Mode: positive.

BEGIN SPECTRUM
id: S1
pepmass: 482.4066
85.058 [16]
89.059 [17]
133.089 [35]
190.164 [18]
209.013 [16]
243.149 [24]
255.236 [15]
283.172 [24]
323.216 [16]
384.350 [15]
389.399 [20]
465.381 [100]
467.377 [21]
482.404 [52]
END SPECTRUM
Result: Best ion formula, uncertain: C25H56NO7+. A better scan would help confirm this. Retention time: 6.8 min.

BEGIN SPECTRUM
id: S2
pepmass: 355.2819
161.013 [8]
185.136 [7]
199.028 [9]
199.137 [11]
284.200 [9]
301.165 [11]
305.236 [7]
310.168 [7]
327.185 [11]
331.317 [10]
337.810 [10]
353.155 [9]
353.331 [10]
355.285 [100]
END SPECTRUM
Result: Best ion formula, uncertain: C21H39O4+. A better scan would help confirm this. Retention time: 6.8 min.

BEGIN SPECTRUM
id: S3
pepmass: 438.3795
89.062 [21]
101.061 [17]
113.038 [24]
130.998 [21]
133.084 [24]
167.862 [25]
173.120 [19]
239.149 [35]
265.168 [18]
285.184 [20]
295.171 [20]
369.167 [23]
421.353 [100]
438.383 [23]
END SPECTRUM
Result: Ion formula C23H52NO6+; adduct and structure open. A better scan would help confirm this. Retention time: 6.8 min.

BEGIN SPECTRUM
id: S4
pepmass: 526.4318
89.061 [10]
113.133 [9] C8H17+
133.086 [32]
177.113 [22]
221.135 [6]
271.263 [12] C17H35O2+
283.175 [7] C12H27O7+
315.290 [16]
327.200 [14] C14H31O8+
509.322 [6]
509.405 [86] C27H57O8+ (loss of NH3)
510.409 [21]
523.602 [9]
526.432 [100] C27H60NO8+ (precursor)
END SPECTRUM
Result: C27H60NO8+; most likely C27H56O8 as [M+NH4]+. No structure assigned. Class: Organooxygen compounds. Retention time: 7.0 min.
Possible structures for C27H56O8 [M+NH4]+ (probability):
  CCCCCCCCCCCCCOCCOCCOCCOCCOCCOCCOCCO, p=22%
  CC(C)CCCCCCCCCCOCCOCCOCCOCCOCCOCCOCCO, p=16%
  other, p=62%

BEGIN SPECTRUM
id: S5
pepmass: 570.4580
113.120 [5]
133.085 [12] C6H13O3+
177.113 [12] C8H17O4+
178.119 [4]
183.210 [6] C13H27+
271.261 [7] C17H35O2+
301.199 [5] C16H29O5+
371.223 [5]
433.254 [5]
553.377 [9]
553.429 [41] C29H61O9+ (loss of NH3)
554.433 [9]
555.435 [5]
570.457 [100] C29H64NO9+ (precursor)
END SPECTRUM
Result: C29H64NO9+; most likely C29H60O9 as [M+NH4]+. No structure assigned. Class: Organooxygen compounds. A better scan would help confirm this. Retention time: 7.0 min.
Possible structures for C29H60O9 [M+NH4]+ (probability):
  CCCCCCCCCCCCCOCCOCCOCCOCCOCCOCCOCCOCCO, p=27%
  CC(C)CCCCCCCCCCOCCOCCOCCOCCOCCOCCOCCOCCO, p=6%
  other, p=67%

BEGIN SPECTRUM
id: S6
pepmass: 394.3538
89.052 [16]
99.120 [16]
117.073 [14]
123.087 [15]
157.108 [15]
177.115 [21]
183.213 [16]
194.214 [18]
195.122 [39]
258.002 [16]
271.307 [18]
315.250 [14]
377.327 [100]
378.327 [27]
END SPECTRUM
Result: Best ion formula, uncertain: C21H48NO5+. Retention time: 7.0 min.

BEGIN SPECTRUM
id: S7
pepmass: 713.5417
101.098 [15]
115.112 [34] C7H15O+
117.091 [14] C6H13O2+
173.154 [100] C10H21O2+
174.156 [11]
189.145 [10]
191.167 [22] C10H23O3+
231.195 [46] C13H27O3+
247.188 [11] C13H27O4+
249.209 [18]
281.249 [10] C18H33O2+
289.232 [13]
367.269 [10] C18H39O7+
713.537 [13] C37H77O12+ (precursor)
END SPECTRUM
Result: C37H77O12+; most likely C37H76O12 as [M+H]+. No structure assigned. Retention time: 7.1 min.
Possible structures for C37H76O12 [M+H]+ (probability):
  CCCCOCC(C)OCC(C)OCC(C)OCC(C)OCC(C)OCC(C)OCC(C)OCC(C)OCC(C)OCC(C)OCC(C)O, p=21%
  CCCCOC(C)COC(C)COC(C)COC(C)COC(C)COC(C)COC(C)COC(C)COC(C)COC(C)COC(C)CO, p=15%
  CCCCOCCCOCCCOCCCOCCCOCCCOCCCOCCCOCCCOCCCOCCCOCCCO, p=3%
  other, p=61%

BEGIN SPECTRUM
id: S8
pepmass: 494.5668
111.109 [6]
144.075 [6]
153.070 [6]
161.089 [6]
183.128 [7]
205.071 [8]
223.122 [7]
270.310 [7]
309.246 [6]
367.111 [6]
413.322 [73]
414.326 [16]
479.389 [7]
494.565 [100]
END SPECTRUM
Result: By mass alone: 144.075 C5H10N3O2+. Retention time: 7.1 min.

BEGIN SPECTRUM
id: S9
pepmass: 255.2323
97.102 [30] C7H13+
107.085 [29] C8H11+
111.081 [24] C7H11O+
121.098 [23]
129.091 [24] C7H13O2+
143.108 [23] C8H15O2+
149.132 [39]
153.128 [27] C10H17O+
163.149 [22]
177.165 [22] C13H21+ (loss of C3H10O2)
185.156 [22]
219.211 [77] C16H27+ (loss of 2 H2O)
237.223 [100] C16H29O+ (loss of H2O)
255.231 [58] C16H31O2+ (precursor)
END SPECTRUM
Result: Likely the lipid FA 16:1 (C16H30O2, [M+H]+). Retention time: 7.2 min.

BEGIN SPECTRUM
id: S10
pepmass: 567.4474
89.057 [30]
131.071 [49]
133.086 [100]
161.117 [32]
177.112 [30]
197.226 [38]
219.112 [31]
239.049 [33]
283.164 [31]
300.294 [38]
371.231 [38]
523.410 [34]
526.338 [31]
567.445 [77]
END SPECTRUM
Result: Best ion formula, uncertain: C30H63O9+. Retention time: 7.3 min.

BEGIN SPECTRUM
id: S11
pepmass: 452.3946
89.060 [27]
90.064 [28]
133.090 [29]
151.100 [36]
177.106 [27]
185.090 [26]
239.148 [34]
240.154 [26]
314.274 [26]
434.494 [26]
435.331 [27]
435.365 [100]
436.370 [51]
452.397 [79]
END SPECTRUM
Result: Ion formula C24H54NO6+; adduct and structure open. A better scan would help confirm this. Some main peaks are unassigned, so the spectrum may be mixed. Retention time: 7.4 min.

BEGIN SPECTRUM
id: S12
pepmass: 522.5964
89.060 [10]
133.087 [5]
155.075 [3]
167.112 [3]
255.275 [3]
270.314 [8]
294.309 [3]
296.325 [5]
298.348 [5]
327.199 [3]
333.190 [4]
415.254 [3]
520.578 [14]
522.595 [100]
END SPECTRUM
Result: Best ion formula, uncertain: C36H76N+. Retention time: 7.4 min.

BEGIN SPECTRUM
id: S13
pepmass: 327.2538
95.087 [17] C7H11+
97.083 [15]
97.100 [18] C7H13+
110.107 [17]
115.071 [15]
121.103 [17] C9H13+
129.124 [19]
139.146 [17]
219.211 [100] C16H27+
237.222 [64] C16H29O+ (loss of C3H6O3)
238.206 [19]
281.052 [20]
325.271 [24]
327.258 [22]
END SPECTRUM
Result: Best ion formula, uncertain: C19H35O4+. Retention time: 7.4 min.
Possible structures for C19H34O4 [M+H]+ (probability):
  1,4-dioxacyclohenicosane-5,21-dione, O=C1CCCCCCCCCCCCCCCC(=O)OCCO1, p=19%
  other, p=81%

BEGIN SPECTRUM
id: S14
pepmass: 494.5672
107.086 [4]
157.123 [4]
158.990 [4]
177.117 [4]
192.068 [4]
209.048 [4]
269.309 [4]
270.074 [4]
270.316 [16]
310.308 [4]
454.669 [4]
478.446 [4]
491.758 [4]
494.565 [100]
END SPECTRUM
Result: Best ion formula, uncertain: C34H72N+. A better scan would help confirm this. Retention time: 7.4 min.

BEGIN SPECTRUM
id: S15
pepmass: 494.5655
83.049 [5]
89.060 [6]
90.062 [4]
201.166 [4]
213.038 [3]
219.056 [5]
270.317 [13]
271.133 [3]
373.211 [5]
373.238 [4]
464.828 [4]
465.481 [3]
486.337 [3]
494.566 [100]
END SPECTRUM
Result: Best ion formula, uncertain: C34H72N+. Retention time: 7.4 min.

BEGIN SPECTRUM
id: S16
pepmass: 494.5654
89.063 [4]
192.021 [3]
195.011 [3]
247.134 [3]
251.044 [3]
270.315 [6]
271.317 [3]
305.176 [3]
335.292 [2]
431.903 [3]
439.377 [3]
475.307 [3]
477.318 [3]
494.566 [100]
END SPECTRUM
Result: Best ion formula, uncertain: C34H72N+. Retention time: 7.6 min.

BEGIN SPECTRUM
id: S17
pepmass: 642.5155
89.061 [11] C4H9O2+
117.094 [6]
133.087 [14] C6H13O3+
155.180 [4] C11H23+
177.115 [9]
178.115 [5]
299.293 [3] C19H39O2+
300.293 [3] C18H38NO2+
343.316 [4]
344.320 [4] C20H42NO3+
416.255 [3]
625.491 [17] C33H69O10+ (loss of NH3)
626.495 [12]
642.515 [100] C33H72NO10+ (precursor)
END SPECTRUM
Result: Best ion formula, uncertain: C33H72NO10+. Retention time: 7.6 min.

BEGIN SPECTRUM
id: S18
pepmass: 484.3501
81.031 [15]
101.096 [11] C6H13O+
115.112 [100] C7H15O+
117.091 [83] C6H13O2+
173.154 [68] C10H21O2+
174.155 [10]
175.134 [73] C9H19O3+
214.154 [12]
231.198 [21]
233.176 [32] C12H25O4+
234.174 [13]
249.206 [11] C13H29O4+
407.301 [11] C21H43O7+ (loss of C2H7NO2)
465.350 [10]
END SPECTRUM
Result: Best ion formula, uncertain: C23H50NO9+. Retention time: 7.9 min.

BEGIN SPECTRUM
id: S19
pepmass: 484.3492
81.031 [34]
101.097 [12] C6H13O+
115.112 [93] C7H15O+
116.114 [11]
117.092 [77] C6H13O2+
118.094 [18]
173.154 [100] C10H21O2+
174.160 [15]
175.133 [52] C9H19O3+
214.153 [14]
231.196 [24] C13H27O3+
233.176 [42] C12H25O4+
291.216 [12] C15H31O5+
429.283 [13]
END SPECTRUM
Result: C23H50NO9+; most likely C23H46O9 as [M+NH4]+. No structure assigned. A better scan would help confirm this. Retention time: 8.0 min.

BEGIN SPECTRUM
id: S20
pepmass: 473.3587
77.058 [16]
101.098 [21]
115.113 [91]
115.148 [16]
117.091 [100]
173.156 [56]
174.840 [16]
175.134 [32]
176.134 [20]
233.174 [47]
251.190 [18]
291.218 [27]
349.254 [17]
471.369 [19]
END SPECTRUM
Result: By mass alone: 115.148 C8H19+, 101.098 C6H13O+, 77.058 C3H9O2+. Retention time: 8.0 min.

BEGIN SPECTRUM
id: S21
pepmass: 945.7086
101.096 [17] C6H13O+
115.112 [40] C7H15O+
117.091 [15] C6H13O2+
173.154 [100] C10H21O2+
174.159 [11]
175.133 [10] C9H19O3+
177.142 [8]
191.165 [19] C10H23O3+
231.196 [47] C13H27O3+
233.176 [23] C12H25O4+
249.205 [18] C13H29O4+
289.239 [13] C16H33O4+
307.245 [25]
945.711 [14] C49H101O16+ (precursor)
END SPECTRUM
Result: Best ion formula, uncertain: C49H101O16+. Class: Organooxygen compounds. Retention time: 8.0 min.
Possible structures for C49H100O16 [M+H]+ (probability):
  CCCCOC(C)COC(C)COC(C)COC(C)COC(C)COC(C)COC(C)COC(C)COC(C)COC(C)COC(C)COC(C)COC(C)COC(C)COC(C)CO, p=11%
  CCCCOCC(C)OCC(C)OCC(C)OCC(C)OCC(C)OCC(C)OCC(C)OCC(C)OCC(C)OCC(C)OCC(C)OCC(C)OCC(C)OCC(C)OCC(C)O (in silico), p=7%
  CC(C)COC(C)COC(C)COC(C)COC(C)COC(C)COC(C)COC(C)COC(C)COC(C)COC(C)COC(C)COC(C)COC(C)COC(C)COC(C)CO, p=6%
  other, p=76%

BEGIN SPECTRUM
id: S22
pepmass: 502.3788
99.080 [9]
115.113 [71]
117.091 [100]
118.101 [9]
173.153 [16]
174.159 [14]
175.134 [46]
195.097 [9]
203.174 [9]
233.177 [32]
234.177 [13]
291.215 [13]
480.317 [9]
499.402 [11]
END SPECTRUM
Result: By mass alone: 174.159 C8H20N3O+. Retention time: 8.1 min.

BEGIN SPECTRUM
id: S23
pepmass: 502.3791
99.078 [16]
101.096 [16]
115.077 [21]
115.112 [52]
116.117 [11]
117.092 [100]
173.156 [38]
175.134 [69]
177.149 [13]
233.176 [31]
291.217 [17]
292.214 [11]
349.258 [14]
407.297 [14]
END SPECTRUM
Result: Unassigned. Retention time: 8.2 min.

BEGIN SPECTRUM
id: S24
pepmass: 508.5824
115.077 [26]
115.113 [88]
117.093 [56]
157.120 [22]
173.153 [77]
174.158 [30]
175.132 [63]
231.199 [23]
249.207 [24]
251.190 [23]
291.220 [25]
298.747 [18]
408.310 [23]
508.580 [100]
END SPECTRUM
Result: No annotation. Retention time: 8.2 min.

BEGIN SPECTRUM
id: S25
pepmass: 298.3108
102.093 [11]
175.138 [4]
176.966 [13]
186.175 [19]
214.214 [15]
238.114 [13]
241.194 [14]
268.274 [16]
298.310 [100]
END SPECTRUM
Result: Best ion formula, uncertain: C19H40NO+. A better scan would help confirm this. Retention time: 8.2 min.

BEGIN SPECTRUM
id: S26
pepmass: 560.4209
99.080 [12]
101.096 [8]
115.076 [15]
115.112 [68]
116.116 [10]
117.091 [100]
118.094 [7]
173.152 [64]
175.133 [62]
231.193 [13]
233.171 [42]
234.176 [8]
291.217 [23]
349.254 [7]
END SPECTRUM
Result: No annotation. Retention time: 8.5 min.

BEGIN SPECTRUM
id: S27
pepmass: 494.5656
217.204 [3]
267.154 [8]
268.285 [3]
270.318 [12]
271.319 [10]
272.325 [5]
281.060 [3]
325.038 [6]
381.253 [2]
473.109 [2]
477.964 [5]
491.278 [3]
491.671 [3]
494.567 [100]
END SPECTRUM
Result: Best ion formula, uncertain: C34H72N+. Retention time: 9.2 min.

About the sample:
Organism or sample type: Homo sapiens
MS platform: maXis
Sample: time: Week 9; clinical group: healthy; method: reverse phase C18, positive ESI, Maxis Impact II; material: skin swab, lower back
Data set: Lululemon clothes study
Repository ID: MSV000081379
